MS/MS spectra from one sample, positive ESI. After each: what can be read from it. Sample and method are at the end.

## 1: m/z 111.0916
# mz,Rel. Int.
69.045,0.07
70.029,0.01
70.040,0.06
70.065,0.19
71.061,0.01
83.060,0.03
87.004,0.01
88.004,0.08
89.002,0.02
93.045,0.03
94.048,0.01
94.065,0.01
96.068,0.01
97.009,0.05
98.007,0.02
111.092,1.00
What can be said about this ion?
Tentative composition C6H11N2+. Estimated probability 0.70. RT = 708 s.
Fragment ions: 111.092 C6H11N2+ (precursor) | 94.065 C6H8N+ (NH3 lost) | 83.060 C4H7N2+ (C2H4 lost) | 70.065 C4H8N+ (C2H3N lost) | 69.045 C3H5N2+ (C3H6 lost)

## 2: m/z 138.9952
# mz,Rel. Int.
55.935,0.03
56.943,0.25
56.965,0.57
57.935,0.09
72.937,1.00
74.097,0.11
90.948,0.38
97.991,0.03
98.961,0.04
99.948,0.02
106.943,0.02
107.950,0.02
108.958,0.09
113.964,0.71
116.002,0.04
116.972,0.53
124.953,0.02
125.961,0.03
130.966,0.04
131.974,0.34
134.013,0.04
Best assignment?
Likely inorganic or metal-containing ion. Estimated probability 0.80. RT = 726 s

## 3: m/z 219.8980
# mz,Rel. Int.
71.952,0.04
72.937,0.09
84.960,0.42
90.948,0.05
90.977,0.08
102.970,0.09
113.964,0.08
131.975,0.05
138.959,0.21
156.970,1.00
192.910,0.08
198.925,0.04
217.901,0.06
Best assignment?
Likely inorganic or metal-containing ion. Estimated probability 0.80. RT = 732 s

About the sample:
Sample origin: Homo sapiens
MS platform: Q Exactive
Sample metadata: time: Visit1; clinical group: healthy baseline; method: C18 positive mode Q Exactive; sampling clock time: 8:05; extract: methanol-water (4:1); material: blood plasma
Project: ONR Primary - Human-Plasma
